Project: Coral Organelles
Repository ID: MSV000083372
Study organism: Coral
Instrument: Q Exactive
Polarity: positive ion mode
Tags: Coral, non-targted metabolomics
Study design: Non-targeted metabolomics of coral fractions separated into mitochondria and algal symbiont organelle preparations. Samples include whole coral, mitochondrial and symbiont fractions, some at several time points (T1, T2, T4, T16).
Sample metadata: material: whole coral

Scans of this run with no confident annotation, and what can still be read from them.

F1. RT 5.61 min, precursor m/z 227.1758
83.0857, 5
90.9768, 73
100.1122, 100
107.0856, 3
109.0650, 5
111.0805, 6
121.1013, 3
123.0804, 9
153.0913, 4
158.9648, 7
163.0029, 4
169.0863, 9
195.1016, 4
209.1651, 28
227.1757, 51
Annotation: C12H23N2O2+; most likely C12H22N2O2 as [M+H]+. No structure assigned.
Peak formulas, by exact mass: 227.1757 C12H23N2O2+ precursor; 209.1651 C12H21N2O+ (loss of H2O); 153.0913 C9H13O2+ (loss of C3H10N2); 111.0805 C7H11O+; 109.0650 C7H9O+; 100.1122 C6H14N+; 83.0857 C6H11+
Possible structures for C12H22N2O2 [M+H]+ (probability): 1,8-diazacyclotetradecane-2,7-dione, O=C1CCCCC(=O)NCCCCCCN1: 54%; something else: 46%

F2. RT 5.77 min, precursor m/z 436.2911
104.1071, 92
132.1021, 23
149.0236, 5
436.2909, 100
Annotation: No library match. Candidate ion formulas, none certain: C21H42NO8+ (85% of fragment height). Low-mass fragments fit 132.1021 C6H14NO2+, 104.1071 C5H14NO+. Often a marker: 104.1071 (choline); isomers are possible.

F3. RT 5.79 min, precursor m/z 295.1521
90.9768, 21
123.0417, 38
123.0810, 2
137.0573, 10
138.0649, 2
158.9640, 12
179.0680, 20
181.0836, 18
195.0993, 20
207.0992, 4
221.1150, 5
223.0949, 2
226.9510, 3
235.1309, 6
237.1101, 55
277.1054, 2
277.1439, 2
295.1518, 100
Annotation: Ion formula probably C14H24NaO5+.
Peak formulas, by exact mass: 295.1518 C14H24NaO5+ precursor; 237.1101 C11H18NaO4+ (loss of C3H6O); 235.1309 C12H20NaO3+ (loss of C2H4O2); 221.1150 C11H18NaO3+ (loss of C3H6O2); 207.0992 C10H16NaO3+ (loss of C4H8O2); 195.0993 C9H16NaO3+; 181.0836 C8H14NaO3+; 179.0680 C8H12NaO3+; 137.0573 C6H10NaO2+

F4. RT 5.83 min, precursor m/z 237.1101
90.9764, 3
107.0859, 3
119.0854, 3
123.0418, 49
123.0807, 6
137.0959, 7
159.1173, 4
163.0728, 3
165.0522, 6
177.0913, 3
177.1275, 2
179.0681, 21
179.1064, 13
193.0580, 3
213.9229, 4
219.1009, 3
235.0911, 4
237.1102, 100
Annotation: C11H18NaO4+; most likely C11H18O4 as [M+Na]+. No structure assigned.
Peak formulas, by exact mass: 237.1102 C11H18NaO4+ precursor; 179.1064 C11H15O2+ (loss of H3NaO2); 179.0681 C8H12NaO3+ (loss of C3H6O); 177.0913 C11H13O2+ (loss of H5NaO2); 165.0522 C7H10NaO3+ (loss of C4H8O); 163.0728 C8H12NaO2+ (loss of C3H6O2); 137.0959 C9H13O+; 119.0854 C9H11+; 107.0859 C8H11+

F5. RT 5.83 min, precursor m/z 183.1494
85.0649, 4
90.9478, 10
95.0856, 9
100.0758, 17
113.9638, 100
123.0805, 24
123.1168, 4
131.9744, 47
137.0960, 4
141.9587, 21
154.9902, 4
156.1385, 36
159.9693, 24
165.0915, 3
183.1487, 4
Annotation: Ion formula probably C10H19N2O+. This scan alone may not settle the call. Much of the strong signal is not assigned to this ion.

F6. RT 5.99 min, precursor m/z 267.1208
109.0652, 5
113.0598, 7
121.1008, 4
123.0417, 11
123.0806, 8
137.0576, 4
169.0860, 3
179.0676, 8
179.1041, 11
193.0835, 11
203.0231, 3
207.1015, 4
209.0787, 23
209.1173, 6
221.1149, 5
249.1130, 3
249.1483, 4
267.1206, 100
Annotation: C12H20NaO5+; most likely C12H20O5 as [M+Na]+. No structure assigned.
Peak formulas, by exact mass: 267.1206 C12H20NaO5+ precursor; 221.1149 C11H18NaO3+ (loss of CH2O2); 209.1173 C12H17O3+ (loss of H3NaO2); 209.0787 C9H14NaO4+ (loss of C3H6O); 207.1015 C12H15O3+ (loss of H5NaO2); 193.0835 C9H14NaO3+ (loss of C3H6O2); 179.1041 C9H16NaO2+ (loss of C3H4O3); 179.0676 C8H12NaO3+ (loss of C4H8O2); 169.0860 C9H13O3+ (loss of C3H7NaO2); 137.0576 C6H10NaO2+; 121.1008 C9H13+; 113.0598 C6H9O2+; 109.0652 C7H9O+

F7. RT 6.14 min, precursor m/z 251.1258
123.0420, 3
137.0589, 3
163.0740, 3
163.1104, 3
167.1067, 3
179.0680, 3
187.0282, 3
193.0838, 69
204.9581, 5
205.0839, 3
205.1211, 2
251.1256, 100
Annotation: C12H20NaO4+; most likely C12H20O4 as [M+Na]+. No structure assigned. This scan alone may not settle the call.
Peak formulas, by exact mass: 251.1256 C12H20NaO4+ precursor; 205.0839 C10H14NaO3+ (loss of C2H6O); 193.0838 C9H14NaO3+ (loss of C3H6O)

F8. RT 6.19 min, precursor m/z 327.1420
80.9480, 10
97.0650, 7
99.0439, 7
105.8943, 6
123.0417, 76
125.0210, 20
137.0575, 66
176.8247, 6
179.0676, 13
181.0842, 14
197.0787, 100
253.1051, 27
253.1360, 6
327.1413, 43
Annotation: C14H24NaO7+; most likely C14H24O7 as [M+Na]+. No structure assigned.
Peak formulas, by exact mass: 327.1413 C14H24NaO7+ precursor; 253.1051 C11H18NaO5+ (loss of C3H6O2); 197.0787 C8H14NaO4+; 181.0842 C8H14NaO3+; 179.0676 C8H12NaO3+; 137.0575 C6H10NaO2+; 125.0210 C4H6NaO3+; 99.0439 C5H7O2+; 97.0650 C6H9O+

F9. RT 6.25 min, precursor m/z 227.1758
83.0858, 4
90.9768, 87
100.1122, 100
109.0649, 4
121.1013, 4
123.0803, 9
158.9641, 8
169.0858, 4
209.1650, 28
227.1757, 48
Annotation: [M+H]+ of C12H22N2O2; best candidate, uncertain: 1,8-diazacyclotetradecane-2,7-dione, O=C1CCCCC(=O)NCCCCCCN1. This scan alone may not settle the call.
Peak formulas, by exact mass: 227.1757 C12H23N2O2+ precursor; 209.1650 C12H21N2O+ (loss of H2O); 100.1122 C6H14N+; 83.0858 C6H11+
Possible structures for C12H22N2O2 [M+H]+ (probability): 1,8-diazacyclotetradecane-2,7-dione, O=C1CCCCC(=O)NCCCCCCN1: 59%; something else: 41%

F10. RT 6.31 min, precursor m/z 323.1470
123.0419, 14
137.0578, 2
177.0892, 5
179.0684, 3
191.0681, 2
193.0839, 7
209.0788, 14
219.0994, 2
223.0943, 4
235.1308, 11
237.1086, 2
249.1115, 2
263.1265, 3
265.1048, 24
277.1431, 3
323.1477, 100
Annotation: C15H24NaO6+; most likely C15H24O6 as [M+Na]+. No structure assigned.
Peak formulas, by exact mass: 323.1477 C15H24NaO6+ precursor; 265.1048 C12H18NaO5+ (loss of C3H6O); 263.1265 C13H20NaO4+ (loss of C2H4O2); 249.1115 C14H17O4+ (loss of CH7NaO2); 235.1308 C12H20NaO3+ (loss of C3H4O3); 223.0943 C10H16NaO4+; 219.0994 C11H16NaO3+; 209.0788 C9H14NaO4+; 193.0839 C9H14NaO3+; 191.0681 C9H12NaO3+; 179.0684 C8H12NaO3+; 177.0892 C9H14NaO2+; 137.0578 C6H10NaO2+

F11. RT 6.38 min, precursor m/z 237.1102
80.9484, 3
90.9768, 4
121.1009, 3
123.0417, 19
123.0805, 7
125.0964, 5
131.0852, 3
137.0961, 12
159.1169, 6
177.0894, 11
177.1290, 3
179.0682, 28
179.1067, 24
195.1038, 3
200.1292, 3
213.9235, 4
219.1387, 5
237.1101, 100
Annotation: C11H18NaO4+; most likely C11H18O4 as [M+Na]+. No structure assigned.
Peak formulas, by exact mass: 237.1101 C11H18NaO4+ precursor; 179.1067 C11H15O2+ (loss of H3NaO2); 179.0682 C8H12NaO3+ (loss of C3H6O); 177.0894 C9H14NaO2+ (loss of C2H4O2); 137.0961 C9H13O+; 131.0852 C10H11+; 125.0964 C8H13O+; 121.1009 C9H13+

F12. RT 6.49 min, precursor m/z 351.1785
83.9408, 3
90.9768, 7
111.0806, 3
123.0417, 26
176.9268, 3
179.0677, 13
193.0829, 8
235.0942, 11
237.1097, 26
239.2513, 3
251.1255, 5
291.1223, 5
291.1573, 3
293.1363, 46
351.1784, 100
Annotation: C17H28NaO6+; most likely C17H28O6 as [M+Na]+. No structure assigned.
Peak formulas, by exact mass: 351.1784 C17H28NaO6+ precursor; 293.1363 C14H22NaO5+ (loss of C3H6O); 291.1573 C15H24NaO4+ (loss of C2H4O2); 251.1255 C12H20NaO4+; 237.1097 C11H18NaO4+; 235.0942 C11H16NaO4+; 193.0829 C9H14NaO3+; 179.0677 C8H12NaO3+; 111.0806 C7H11O+

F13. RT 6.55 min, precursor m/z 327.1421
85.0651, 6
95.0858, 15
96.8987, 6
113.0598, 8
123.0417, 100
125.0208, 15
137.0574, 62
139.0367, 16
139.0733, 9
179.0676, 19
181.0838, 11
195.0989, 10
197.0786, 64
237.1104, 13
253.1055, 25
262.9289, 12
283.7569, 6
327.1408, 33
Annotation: C14H24NaO7+; most likely C14H24O7 as [M+Na]+. No structure assigned.
Peak formulas, by exact mass: 327.1408 C14H24NaO7+ precursor; 253.1055 C11H18NaO5+ (loss of C3H6O2); 237.1104 C11H18NaO4+ (loss of C3H6O3); 197.0786 C8H14NaO4+; 195.0989 C9H16NaO3+; 181.0838 C8H14NaO3+; 179.0676 C8H12NaO3+; 139.0733 C6H12NaO2+; 139.0367 C5H8NaO3+; 137.0574 C6H10NaO2+; 125.0208 C4H6NaO3+; 113.0598 C6H9O2+; 95.0858 C7H11+; 85.0651 C5H9O+

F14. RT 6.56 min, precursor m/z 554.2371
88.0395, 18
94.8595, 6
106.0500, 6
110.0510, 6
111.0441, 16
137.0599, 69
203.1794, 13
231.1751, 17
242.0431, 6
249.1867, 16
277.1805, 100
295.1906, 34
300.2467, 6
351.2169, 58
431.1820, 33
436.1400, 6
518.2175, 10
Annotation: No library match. No confident formula. Low-mass fragments fit 111.0441 C6H7O2+, 106.0500 C3H8NO3+, 88.0395 C3H6NO2+.

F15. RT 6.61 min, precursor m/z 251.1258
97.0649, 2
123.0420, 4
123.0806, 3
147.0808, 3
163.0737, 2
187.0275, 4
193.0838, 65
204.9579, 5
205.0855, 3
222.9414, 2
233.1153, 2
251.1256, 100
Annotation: C12H20NaO4+; most likely C12H20O4 as [M+Na]+. No structure assigned.
Peak formulas, by exact mass: 251.1256 C12H20NaO4+ precursor; 193.0838 C9H14NaO3+ (loss of C3H6O); 147.0808 C10H11O+
